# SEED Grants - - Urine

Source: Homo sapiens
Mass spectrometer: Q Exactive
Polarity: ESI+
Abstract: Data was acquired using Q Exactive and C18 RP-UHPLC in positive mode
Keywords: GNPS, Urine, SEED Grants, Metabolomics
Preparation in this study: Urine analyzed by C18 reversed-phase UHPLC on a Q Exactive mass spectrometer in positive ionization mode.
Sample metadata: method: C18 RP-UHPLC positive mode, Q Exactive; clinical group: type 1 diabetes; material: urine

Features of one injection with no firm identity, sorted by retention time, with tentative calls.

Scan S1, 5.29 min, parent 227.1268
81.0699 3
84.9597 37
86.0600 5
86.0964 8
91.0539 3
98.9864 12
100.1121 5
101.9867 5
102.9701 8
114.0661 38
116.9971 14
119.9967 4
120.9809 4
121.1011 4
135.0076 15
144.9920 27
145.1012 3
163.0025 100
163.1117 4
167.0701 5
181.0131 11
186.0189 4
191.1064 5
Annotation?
Ion formula probably C12H19O4+. Possibly formed in the source. Some main peaks are unassigned, so the spectrum may be mixed.

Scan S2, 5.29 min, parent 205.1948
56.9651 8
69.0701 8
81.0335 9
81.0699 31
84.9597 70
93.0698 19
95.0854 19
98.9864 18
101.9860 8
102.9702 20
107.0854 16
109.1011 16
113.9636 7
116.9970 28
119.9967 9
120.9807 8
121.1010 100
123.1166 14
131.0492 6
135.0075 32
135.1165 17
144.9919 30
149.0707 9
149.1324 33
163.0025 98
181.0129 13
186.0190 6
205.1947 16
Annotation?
Ion formula C15H25+; adduct and structure open. Some main peaks are unassigned, so the spectrum may be mixed.

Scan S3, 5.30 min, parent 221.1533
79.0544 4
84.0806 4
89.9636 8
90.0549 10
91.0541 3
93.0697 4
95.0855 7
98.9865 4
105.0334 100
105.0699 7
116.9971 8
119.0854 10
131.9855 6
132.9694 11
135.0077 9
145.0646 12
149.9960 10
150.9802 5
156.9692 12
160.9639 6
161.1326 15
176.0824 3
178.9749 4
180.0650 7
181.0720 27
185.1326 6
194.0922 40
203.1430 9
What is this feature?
Ion formula probably C14H21O2+. Some main peaks are unassigned, so the spectrum may be mixed.

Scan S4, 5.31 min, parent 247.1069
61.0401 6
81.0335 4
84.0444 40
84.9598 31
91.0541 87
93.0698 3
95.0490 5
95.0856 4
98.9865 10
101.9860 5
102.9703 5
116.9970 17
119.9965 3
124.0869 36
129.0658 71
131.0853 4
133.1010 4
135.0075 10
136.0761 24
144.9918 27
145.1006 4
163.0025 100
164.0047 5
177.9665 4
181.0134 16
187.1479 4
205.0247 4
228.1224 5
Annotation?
Ion formula C13H15N2O3+; adduct and structure open.

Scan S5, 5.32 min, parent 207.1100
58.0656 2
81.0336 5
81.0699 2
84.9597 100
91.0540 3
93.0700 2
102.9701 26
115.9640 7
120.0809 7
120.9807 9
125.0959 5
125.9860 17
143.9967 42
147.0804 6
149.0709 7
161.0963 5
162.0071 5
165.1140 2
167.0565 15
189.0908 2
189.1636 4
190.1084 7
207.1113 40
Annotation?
Ion formula probably C9H16N2NaO2+. Another ion of the same compound would help confirm this. Some main peaks are unassigned, so the spectrum may be mixed.

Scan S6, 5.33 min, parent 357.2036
57.0701 2
60.0812 12
81.0699 3
85.0285 84 C4H5O2+
86.0318 3
93.0702 3
95.0853 3
99.0443 3
114.0659 2
116.1198 2
121.1013 4 C9H13+
123.1167 3
131.0851 2
135.1168 2
144.0335 2
166.9544 2
195.1753 2
297.2063 4 C17H29O4+ (C3HNa lost)
303.2286 2
339.1964 2
357.2041 100 precursor
What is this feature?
Ion formula probably C20H30NaO4+. A better scan would help confirm this.

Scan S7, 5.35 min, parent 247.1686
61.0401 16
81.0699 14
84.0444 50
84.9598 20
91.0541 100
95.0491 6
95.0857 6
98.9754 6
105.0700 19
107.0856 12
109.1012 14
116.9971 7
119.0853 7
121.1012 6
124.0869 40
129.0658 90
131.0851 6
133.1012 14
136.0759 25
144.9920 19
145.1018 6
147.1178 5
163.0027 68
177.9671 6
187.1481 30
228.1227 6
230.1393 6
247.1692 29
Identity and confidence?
Ion formula C16H23O2+; adduct and structure open.

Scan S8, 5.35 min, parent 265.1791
57.0339 19 C3H5O+
61.0401 9
79.0542 9 C6H7+
81.0700 27 C6H9+
84.0445 10
91.0542 22 C7H7+
93.0699 21 C7H9+
95.0857 10 C7H11+
105.0698 19 C8H9+
107.0850 16 C8H11+
119.0856 19 C9H11+
121.0648 9 C8H9O+
121.1012 8 C9H13+
130.0498 100
131.0854 9 C10H11+
133.1010 81 C10H13+
136.0754 10
144.9921 11
145.1008 8 C11H13+
147.1171 19 C11H15+
151.0758 35 C9H11O2+
163.0027 55
173.1321 10 C13H17+ (C3H8O3 lost)
175.1118 20 C12H15O+ (C4H10O2 lost)
187.1478 22 C14H19+ (C2H6O3 lost)
193.1225 20 C12H17O2+ (C4H8O lost)
229.1591 22 C16H21O+ (2 H2O lost)
247.1690 35 C16H23O2+ (H2O lost)
Which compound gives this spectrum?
Ion formula C16H25O3+; adduct and structure open.

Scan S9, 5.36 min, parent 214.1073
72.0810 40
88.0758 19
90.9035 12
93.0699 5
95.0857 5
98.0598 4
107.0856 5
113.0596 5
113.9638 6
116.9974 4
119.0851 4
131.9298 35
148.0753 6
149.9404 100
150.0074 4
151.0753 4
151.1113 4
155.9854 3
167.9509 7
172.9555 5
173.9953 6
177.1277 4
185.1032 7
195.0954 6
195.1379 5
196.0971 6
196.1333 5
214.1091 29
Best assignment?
Ion formula probably C10H16NO4+. A better scan would help confirm this.

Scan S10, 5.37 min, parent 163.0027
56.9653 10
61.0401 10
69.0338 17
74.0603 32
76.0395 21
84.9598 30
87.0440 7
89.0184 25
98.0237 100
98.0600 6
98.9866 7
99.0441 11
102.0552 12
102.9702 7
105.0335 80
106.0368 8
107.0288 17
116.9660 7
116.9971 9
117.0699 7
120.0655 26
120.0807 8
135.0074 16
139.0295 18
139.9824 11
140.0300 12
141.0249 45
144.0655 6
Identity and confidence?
Losses from the precursor: CO to 135.0074. Small ions: 98.0237 C4H4NO2+.

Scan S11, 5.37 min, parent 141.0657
56.9652 7
61.0400 19
68.0077 4
77.0129 14 C4HN2+ (C2H8O2 lost)
86.0181 4
89.0184 29
95.0603 14 C5H7N2+ (CH2O2 lost)
98.0237 100 C4H4NO2+ (C2H5N lost)
98.9866 5
107.0289 11
113.9637 5
116.9971 9
124.0757 4
131.9743 4
135.0076 12
141.0657 18 precursor
What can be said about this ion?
Ion C6H9N2O2+, likely [M+H]+ of C6H8N2O2; structure open.

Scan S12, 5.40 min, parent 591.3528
69.0701 5 C5H9+
81.0702 10 C6H9+
85.0284 14 C4H5O2+
95.0855 8 C7H11+
97.0650 5 C6H9O+
107.0855 9 C8H11+
109.1012 10 C8H13+
113.0234 12 C5H5O3+
119.0857 5 C9H11+
121.1011 4 C9H13+
127.1118 13 C8H15O+
133.1012 13 C10H13+
135.1170 5 C10H15+
141.0183 41 C6H5O4+
145.1010 4
159.0287 8 C6H7O5+
159.1167 7 C12H15+
161.0967 8 C11H13O+
161.1327 7 C12H17+
163.1116 4
173.0960 5 C12H13O+
175.1480 5 C13H19+
243.2113 4 C18H27+
267.1740 4 C19H23O+
379.2967 16
397.3102 100 C27H41O2+
398.3153 17
415.3197 19 C27H43O3+
What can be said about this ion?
Ion C33H51O9+, likely [M+H]+ of C33H50O9; structure open. Class: Steroids and steroid derivatives.

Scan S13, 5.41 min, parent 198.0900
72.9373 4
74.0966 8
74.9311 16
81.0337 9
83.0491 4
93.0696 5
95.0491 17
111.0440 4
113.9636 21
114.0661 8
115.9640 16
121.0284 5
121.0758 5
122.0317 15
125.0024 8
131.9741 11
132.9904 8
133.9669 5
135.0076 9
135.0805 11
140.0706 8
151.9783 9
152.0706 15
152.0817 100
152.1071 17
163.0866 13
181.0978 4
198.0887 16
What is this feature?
Small ions: 135.0805 C9H11O+, 95.0491 C6H7O+, 81.0337 C5H5O+, 74.0966 C4H12N+.

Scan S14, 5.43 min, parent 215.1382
72.0810 100 C4H10N+
81.0336 11 C5H5O+
81.0699 3
89.9636 14
95.0854 5 C7H11+
107.9747 3
109.1011 4
113.9638 10
119.0849 4 C9H11+ (CH8N2O3 lost)
131.9745 4
131.9854 3
132.9692 6
133.1009 11
133.9270 3
135.0069 3
137.0706 6 C7H9N2O+ (C3H10O2 lost)
142.0863 5 C7H12NO2+ (C3H7NO lost)
149.9959 14
150.0070 5
151.0758 5 C9H11O2+ (CH8N2O lost)
151.9384 39
155.0699 5 C8H11O3+ (C2H8N2 lost)
155.9852 4
156.9698 4
169.9500 4
173.9964 15
174.1026 10
215.1411 6 precursor
Identity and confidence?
Ion formula probably C10H19N2O3+. A better scan would help confirm this.

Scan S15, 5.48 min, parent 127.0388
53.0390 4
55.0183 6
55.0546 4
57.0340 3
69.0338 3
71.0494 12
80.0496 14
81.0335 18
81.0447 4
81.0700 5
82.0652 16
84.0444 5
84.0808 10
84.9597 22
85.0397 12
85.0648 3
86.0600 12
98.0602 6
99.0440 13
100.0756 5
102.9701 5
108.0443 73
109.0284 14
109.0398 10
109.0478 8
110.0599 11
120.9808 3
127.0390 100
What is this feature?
Losses from the precursor: H2O to 109.0284, CO to 99.0440, CH2O2 to 81.0335. Small ions: 109.0284 C6H5O2+, 99.0440 C5H7O2+, 85.0397 C3H5N2O+, 81.0447 C4H5N2+, 81.0335 C5H5O+, 71.0494 C4H7O+, 55.0546 C4H7+, 55.0183 C3H3O+, 53.0390 C4H5+.

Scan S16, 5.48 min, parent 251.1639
70.0653 4
80.9480 4
81.0335 4
81.0698 6 C6H9+
86.0598 5
95.0857 7 C7H11+
97.0654 3
105.0699 3
111.0443 4
114.0666 3
135.0804 54 C9H11O+
145.1011 6 C11H13+
153.0546 5 C8H9O3+ (C7H14 lost)
168.9465 19
195.1017 31 C11H15O3+ (C4H8 lost)
209.1170 45 C12H17O3+ (C3H6 lost)
211.1078 100
251.1631 4 precursor
Annotation?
Ion C15H23O3+, likely [M+H]+ of C15H22O3; structure open.

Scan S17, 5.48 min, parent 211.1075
68.0498 1 C4H6N+
70.0654 22 C4H8N+
86.0601 15 C4H8NO+
98.0600 6 C5H8NO+
111.0439 2 C6H7O2+
114.0548 5 C5H8NO2+ (C5H7NO lost)
114.0662 1
150.9353 1
164.0817 1
168.9458 2
194.0926 2
211.1076 100 precursor
What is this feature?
[M+H]+ of C10H14N2O3; a weak lead is Cyclic-Pro-hyp, O=C1C2CC(O)CN2C(=O)C2CCCN12 or something close to it. Class: Carboxylic acids and derivatives.
Possible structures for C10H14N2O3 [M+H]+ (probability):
  0.61 Cyclic-Pro-hyp, O=C1C2CC(O)CN2C(=O)C2CCCN12
  0.39 not listed

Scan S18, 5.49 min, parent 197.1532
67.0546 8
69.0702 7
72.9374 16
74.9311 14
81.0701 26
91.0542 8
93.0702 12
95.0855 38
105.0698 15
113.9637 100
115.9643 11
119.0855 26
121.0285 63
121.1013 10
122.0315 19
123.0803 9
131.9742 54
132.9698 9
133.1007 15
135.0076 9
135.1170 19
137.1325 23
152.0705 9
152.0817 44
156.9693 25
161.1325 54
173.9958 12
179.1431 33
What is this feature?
Ion C12H21O2+, likely [M+H]+ of C12H20O2; structure open.

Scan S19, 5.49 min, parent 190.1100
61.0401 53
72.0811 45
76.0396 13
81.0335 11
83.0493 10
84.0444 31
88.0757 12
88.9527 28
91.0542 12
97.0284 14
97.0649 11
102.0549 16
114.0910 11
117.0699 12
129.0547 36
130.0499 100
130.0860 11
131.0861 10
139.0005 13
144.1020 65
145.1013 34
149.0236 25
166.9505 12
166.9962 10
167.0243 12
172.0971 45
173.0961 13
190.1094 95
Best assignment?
Small ions: 145.1013 C11H13+, 131.0861 C10H11+, 117.0699 C9H9+, 72.0811 C4H10N+.
